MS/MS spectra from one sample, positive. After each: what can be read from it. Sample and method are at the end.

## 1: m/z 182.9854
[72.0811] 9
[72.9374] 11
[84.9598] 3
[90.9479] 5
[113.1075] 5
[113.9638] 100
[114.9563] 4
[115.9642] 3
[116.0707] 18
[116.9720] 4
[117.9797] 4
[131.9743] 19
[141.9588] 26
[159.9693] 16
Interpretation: Reads as inorganic or metal-containing ion. Observed at 5.1 min.

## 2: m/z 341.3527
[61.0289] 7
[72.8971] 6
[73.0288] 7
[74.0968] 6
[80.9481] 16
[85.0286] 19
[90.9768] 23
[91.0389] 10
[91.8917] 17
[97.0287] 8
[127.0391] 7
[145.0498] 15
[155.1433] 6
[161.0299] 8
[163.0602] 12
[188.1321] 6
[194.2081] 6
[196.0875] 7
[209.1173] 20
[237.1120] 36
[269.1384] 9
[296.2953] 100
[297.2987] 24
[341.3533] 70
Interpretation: [M+H]+ of C21H44N2O; a weak lead is N-[3-(dimethylamino)propyl]hexadecanamide, CCCCCCCCCCCCCCCC(=O)NCCCN(C)C or something close to it. Some main peaks are unassigned, so the spectrum may be mixed. Observed at 5.1 min.

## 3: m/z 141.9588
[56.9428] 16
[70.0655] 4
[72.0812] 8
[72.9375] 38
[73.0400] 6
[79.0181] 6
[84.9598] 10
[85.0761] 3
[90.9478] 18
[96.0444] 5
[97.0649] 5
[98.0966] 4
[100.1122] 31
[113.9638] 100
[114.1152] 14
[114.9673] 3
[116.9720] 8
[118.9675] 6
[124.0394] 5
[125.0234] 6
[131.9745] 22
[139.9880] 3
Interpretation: Reads as inorganic or metal-containing ion. Observed at 5.1 min.

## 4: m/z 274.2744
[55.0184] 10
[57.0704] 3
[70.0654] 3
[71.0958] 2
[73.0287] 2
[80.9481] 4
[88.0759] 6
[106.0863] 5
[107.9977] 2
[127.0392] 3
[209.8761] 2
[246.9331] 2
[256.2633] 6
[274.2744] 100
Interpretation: [M+H]+ of C16H35NO2; a weak lead is Lauryldiethanolamine, CCCCCCCCCCCCN(CCO)CCO or something close to it. Observed at 5.1 min.
Annotated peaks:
  274.2744: C16H36NO2+ precursor
  256.2633: C16H34NO+ loss of H2O
  106.0863: C4H12NO2+
  88.0759: C4H10NO+
  73.0287: C3H5O2+
  70.0654: C4H8N+
  57.0704: C4H9+
  55.0184: C3H3O+
Candidates, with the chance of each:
  33% Lauryldiethanolamine, CCCCCCCCCCCCN(CCO)CCO as [M+H]+
  7% Palmitic acid, CCCCCCCCCCCCCCCC(=O)O as [M+NH4]+
  60% other

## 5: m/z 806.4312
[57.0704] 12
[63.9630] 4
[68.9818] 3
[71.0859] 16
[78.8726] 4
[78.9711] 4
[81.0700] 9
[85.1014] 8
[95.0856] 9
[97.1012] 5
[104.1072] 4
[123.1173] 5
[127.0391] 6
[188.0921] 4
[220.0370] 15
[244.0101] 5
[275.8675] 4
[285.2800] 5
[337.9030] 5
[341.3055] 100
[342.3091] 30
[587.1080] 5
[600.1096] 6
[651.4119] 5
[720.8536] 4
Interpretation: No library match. Formula: undetermined. Fragments with one fitting formula: 127.0391 C6H7O3+, 123.1173 C9H15+, 97.1012 C7H13+, 95.0856 C7H11+, 85.1014 C6H13+, 81.0700 C6H9+, 71.0859 C5H11+, 57.0704 C4H9+. Observed at 5.1 min.

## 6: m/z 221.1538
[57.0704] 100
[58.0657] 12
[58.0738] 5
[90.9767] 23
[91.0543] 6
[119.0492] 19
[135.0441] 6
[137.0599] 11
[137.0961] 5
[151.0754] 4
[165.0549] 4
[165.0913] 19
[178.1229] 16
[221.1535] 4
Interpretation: [M+H]+ of C14H20O2, probably 2,6-Di-tert-butyl-1,4-benzoquinone, CC(C)(C)C1=CC(=O)C=C(C(C)(C)C)C1=O. Observed at 5.1 min.
Annotated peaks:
  221.1535: C14H21O2+ precursor
  165.0913: C10H13O2+ (*C1=CC(=O)C=C(C(C)(C)C)C1=O)
  151.0754: C9H11O2+ loss of C5H10
  137.0961: C9H13O+ loss of C5H8O
  137.0599: C8H9O2+ loss of C6H12
  135.0441: C8H7O2+ loss of C6H14
  119.0492: C8H7O+
  91.0543: C7H7+
  57.0704: C4H9+ (*C(C)(C)C)
Candidates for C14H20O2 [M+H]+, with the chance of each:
  82% 2,6-Di-tert-butyl-1,4-benzoquinone, CC(C)(C)C1=CC(=O)C=C(C(C)(C)C)C1=O
  7% CC(C)(C)C1=CC(=O)C(C(C)(C)C)=CC1=O
  11% other

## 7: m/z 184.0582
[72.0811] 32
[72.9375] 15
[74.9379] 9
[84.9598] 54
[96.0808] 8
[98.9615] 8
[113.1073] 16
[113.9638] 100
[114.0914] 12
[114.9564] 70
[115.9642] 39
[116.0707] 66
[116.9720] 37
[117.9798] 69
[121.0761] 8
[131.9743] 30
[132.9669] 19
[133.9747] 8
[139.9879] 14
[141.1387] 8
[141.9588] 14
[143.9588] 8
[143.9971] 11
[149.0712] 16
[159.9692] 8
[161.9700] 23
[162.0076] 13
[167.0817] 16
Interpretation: Best ion formula, uncertain: C6H11NNaO4+. This scan alone may not settle the call. Some main peaks are unassigned, so the spectrum may be mixed. Observed at 5.1 min.

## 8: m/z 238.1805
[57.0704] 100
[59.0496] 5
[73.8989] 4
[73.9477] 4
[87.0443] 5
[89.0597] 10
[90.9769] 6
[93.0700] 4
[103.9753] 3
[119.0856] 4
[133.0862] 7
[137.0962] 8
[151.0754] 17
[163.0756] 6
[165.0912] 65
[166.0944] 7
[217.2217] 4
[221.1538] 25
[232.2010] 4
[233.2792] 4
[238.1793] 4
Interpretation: [M+NH4]+ of C14H20O2; best candidate, uncertain: 2,6-Di-tert-butyl-1,4-benzoquinone, CC(C)(C)C1=CC(=O)C=C(C(C)(C)C)C1=O. Observed at 5.1 min.
Annotated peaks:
  238.1793: C14H24NO2+ precursor
  221.1538: C14H21O2+ loss of NH3
  165.0912: C10H13O2+ loss of C4H11N
  151.0754: C9H11O2+ loss of C5H13N
  137.0962: C9H13O+
  119.0856: C9H11+
  93.0700: C7H9+
  87.0443: C4H7O2+
  59.0496: C3H7O+
  57.0704: C4H9+
Candidates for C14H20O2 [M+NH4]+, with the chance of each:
  61% 2,6-Di-tert-butyl-1,4-benzoquinone, CC(C)(C)C1=CC(=O)C=C(C(C)(C)C)C1=O
  12% CC(C)(C)C1=CC(=O)C(C(C)(C)C)=CC1=O
  27% other

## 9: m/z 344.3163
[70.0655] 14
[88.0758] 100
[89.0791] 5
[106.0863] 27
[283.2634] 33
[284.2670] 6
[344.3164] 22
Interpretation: [M+H]+ of C20H41NO3; a weak lead is N,N-bis(2-hydroxyethyl)hexadecanamide, CCCCCCCCCCCCCCCC(=O)N(CCO)CCO or something close to it. Class: Fatty Acyls. Observed at 5.1 min.
Annotated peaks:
  344.3164: C20H42NO3+ precursor
  283.2634: C18H35O2+ loss of C2H7NO
  106.0863: C4H12NO2+
  88.0758: C4H10NO+
  70.0655: C4H8N+
Candidates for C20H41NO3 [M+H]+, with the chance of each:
  66% N,N-bis(2-hydroxyethyl)hexadecanamide, CCCCCCCCCCCCCCCC(=O)N(CCO)CCO
  4% 2-(2-hydroxyethylamino)ethyl hexadecanoate, CCCCCCCCCCCCCCCC(=O)OCCNCCO (in silico)
  30% other

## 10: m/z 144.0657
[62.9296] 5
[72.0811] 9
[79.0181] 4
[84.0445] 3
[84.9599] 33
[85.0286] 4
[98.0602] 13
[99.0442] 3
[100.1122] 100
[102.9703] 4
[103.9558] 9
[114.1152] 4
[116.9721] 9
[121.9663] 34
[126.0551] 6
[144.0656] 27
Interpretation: The ion is C6H10NO3+. Another ion of the same compound would help confirm this. Some main peaks are unassigned, so the spectrum may be mixed. Observed at 5.1 min.

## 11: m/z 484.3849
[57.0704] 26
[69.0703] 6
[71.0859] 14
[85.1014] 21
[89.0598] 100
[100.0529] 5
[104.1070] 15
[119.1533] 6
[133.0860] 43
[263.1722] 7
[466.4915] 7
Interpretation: [M+NH4]+ of C24H50O8; a weak lead is CCCCCCCCCCOCCOCCOCCOCCOCCOCCOCCO or something close to it. Class: Organooxygen compounds. Observed at 5.2 min.
Annotated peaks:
  133.0860: C6H13O3+
  89.0598: C4H9O2+
  85.1014: C6H13+
  71.0859: C5H11+
  69.0703: C5H9+
  57.0704: C4H9+
Candidates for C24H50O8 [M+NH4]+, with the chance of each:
  68% CCCCCCCCCCOCCOCCOCCOCCOCCOCCOCCO
  32% other

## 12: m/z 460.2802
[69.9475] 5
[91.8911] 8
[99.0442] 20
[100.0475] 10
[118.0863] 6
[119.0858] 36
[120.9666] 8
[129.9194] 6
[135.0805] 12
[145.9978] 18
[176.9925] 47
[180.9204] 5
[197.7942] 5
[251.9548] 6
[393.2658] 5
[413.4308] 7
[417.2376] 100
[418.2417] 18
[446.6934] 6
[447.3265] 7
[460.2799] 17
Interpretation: Ion C21H44NNaO6P+, likely [M+Na]+ of C21H44NO6P; structure open. Observed at 5.2 min.
Annotated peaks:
  460.2799: C21H44NNaO6P+ precursor
  417.2376: C19H39NaO6P+ loss of C2H5N
  176.9925: C3H7NaO5P+
  145.9978: C2H6NNaO3P+
  135.0805: C9H11O+
  119.0858: C9H11+
  118.0863: C5H12NO2+
  99.0442: C5H7O2+

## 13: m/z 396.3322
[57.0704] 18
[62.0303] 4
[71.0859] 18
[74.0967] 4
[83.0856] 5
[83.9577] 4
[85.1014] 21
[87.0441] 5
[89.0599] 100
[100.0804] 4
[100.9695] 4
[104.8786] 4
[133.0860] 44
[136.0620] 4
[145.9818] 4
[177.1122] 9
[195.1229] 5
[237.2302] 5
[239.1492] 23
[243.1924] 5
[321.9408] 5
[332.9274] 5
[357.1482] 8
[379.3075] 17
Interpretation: [M+NH4]+ of C20H42O6; a weak lead is 2-[2-[2-[2-(2-decoxyethoxy)ethoxy]ethoxy]ethoxy]ethanol, CCCCCCCCCCOCCOCCOCCOCCOCCO or something close to it. Class: Organooxygen compounds. Observed at 5.2 min.
Annotated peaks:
  239.1492: C10H23O6+
  195.1229: C8H19O5+
  177.1122: C8H17O4+
  133.0860: C6H13O3+
  89.0599: C4H9O2+
  87.0441: C4H7O2+
  85.1014: C6H13+
  83.0856: C6H11+
  71.0859: C5H11+
  57.0704: C4H9+
Candidates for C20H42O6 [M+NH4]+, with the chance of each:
  50% 2-[2-[2-[2-(2-decoxyethoxy)ethoxy]ethoxy]ethoxy]ethanol, CCCCCCCCCCOCCOCCOCCOCCOCCO
  6% CCCCC(C)CCCCOCCOCCOCCOCCOCCO
  5% CCCCCCC(C)CCOCCOCCOCCOCCOCCO
  4% CC(C)CCCCCCCOCCOCCOCCOCCOCCO
  4% CCCCCC(C)CCCOCCOCCOCCOCCOCCO
  31% other

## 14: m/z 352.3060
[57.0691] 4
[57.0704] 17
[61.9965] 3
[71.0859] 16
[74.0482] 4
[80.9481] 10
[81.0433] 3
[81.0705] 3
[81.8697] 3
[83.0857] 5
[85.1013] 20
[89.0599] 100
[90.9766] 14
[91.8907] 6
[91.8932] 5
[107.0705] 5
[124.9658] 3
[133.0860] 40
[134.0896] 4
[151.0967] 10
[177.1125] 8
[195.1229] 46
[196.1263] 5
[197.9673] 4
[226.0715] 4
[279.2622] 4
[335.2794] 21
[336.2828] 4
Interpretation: [M+NH4]+ of C18H38O5; a weak lead is 2-[2-[2-(2-decoxyethoxy)ethoxy]ethoxy]ethanol, CCCCCCCCCCOCCOCCOCCOCCO or something close to it. Class: Organooxygen compounds. Observed at 5.2 min.
Annotated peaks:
  335.2794: C18H39O5+ loss of NH3
  195.1229: C8H19O5+
  151.0967: C6H15O4+
  107.0705: C4H11O3+
  85.1013: C6H13+
  83.0857: C6H11+
  71.0859: C5H11+
  57.0704: C4H9+
Candidates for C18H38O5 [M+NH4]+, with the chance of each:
  60% 2-[2-[2-(2-decoxyethoxy)ethoxy]ethoxy]ethanol, CCCCCCCCCCOCCOCCOCCOCCO
  7% 2-[2-[2-[2-(8-methylnonoxy)ethoxy]ethoxy]ethoxy]ethanol, CC(C)CCCCCCCOCCOCCOCCOCCO
  33% other

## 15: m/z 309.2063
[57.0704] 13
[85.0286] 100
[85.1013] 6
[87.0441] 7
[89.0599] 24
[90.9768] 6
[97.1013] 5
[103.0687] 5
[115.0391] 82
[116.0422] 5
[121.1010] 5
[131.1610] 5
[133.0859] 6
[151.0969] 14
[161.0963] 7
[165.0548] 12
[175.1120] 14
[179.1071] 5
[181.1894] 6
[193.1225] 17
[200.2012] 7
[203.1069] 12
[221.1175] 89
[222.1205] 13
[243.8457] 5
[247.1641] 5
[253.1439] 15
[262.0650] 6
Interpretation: Ion C18H29O4+, likely [M+H]+ of C18H28O4; structure open. Observed at 5.3 min.
Annotated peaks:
  253.1439: C14H21O4+ loss of C4H8
  221.1175: C13H17O3+ loss of C5H12O
  193.1225: C12H17O2+
  179.1071: C11H15O2+
  175.1120: C12H15O+
  165.0548: C9H9O3+
  161.0963: C11H13O+
  151.0969: C6H15O4+
  121.1010: C9H13+
  115.0391: C5H7O3+
  97.1013: C7H13+
  87.0441: C4H7O2+
  85.1013: C6H13+
  85.0286: C4H5O2+
  57.0704: C4H9+

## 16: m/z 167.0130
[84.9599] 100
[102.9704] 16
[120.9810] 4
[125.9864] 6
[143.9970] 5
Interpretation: Reads as inorganic or metal-containing ion. Observed at 5.3 min.

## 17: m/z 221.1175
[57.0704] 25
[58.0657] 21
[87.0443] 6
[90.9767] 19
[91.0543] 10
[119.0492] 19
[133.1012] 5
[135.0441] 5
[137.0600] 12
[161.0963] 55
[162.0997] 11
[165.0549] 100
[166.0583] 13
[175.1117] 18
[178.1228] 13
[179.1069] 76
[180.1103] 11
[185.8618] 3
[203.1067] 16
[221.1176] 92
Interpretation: Ion C13H17O3+, likely [M+H]+ of C13H16O3; structure open. Observed at 5.3 min.
Annotated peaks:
  221.1176: C13H17O3+ precursor
  203.1067: C13H15O2+ loss of H2O
  179.1069: C11H15O2+ loss of C2H2O
  175.1117: C12H15O+ loss of CH2O2
  165.0549: C9H9O3+ loss of C4H8
  161.0963: C11H13O+ loss of C2H4O2
  137.0600: C8H9O2+ loss of C5H8O
  135.0441: C8H7O2+ loss of C5H10O
  133.1012: C10H13+ loss of C3H4O3
  119.0492: C8H7O+
  91.0543: C7H7+
  87.0443: C4H7O2+
  57.0704: C4H9+
Candidates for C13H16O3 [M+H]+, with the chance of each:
  11% 1-(5-Acetyl-2-hydroxyphenyl)-3-methylbutan-1-one, CC(=O)c1ccc(O)c(C(=O)CC(C)C)c1
  3% 7-tert-butyl-1-oxaspiro[4.5]deca-6,9-diene-2,8-dione, CC(C)(C)C1=CC2(C=CC1=O)CCC(=O)O2
  86% other

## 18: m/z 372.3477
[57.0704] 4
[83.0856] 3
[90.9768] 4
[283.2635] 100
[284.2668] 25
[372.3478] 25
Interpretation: [M]+ of C22H46NO3; probably 2-hexadecanoyloxyethyl-(2-hydroxyethyl)-dimethylazanium, CCCCCCCCCCCCCCCC(=O)OCC[N+](C)(C)CCO or a near isomer. Observed at 5.3 min.
Annotated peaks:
  372.3478: C22H46NO3+ precursor
  283.2635: C18H35O2+ loss of C4H11NO
Candidates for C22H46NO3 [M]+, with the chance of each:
  79% 2-hexadecanoyloxyethyl-(2-hydroxyethyl)-dimethylazanium, CCCCCCCCCCCCCCCC(=O)OCC[N+](C)(C)CCO
  21% other

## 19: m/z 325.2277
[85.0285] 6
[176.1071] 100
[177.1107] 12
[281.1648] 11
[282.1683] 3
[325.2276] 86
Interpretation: The ion is C21H29N2O+. Class: Benzene and substituted derivatives. This scan alone may not settle the call. Observed at 5.3 min.
Annotated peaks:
  325.2276: C21H29N2O+ precursor
  281.1648: C18H21N2O+ loss of C3H8
  176.1071: C11H14NO+

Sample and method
Sample origin: Homo sapiens
Instrument: Q Exactive
Material: human milk
Accession: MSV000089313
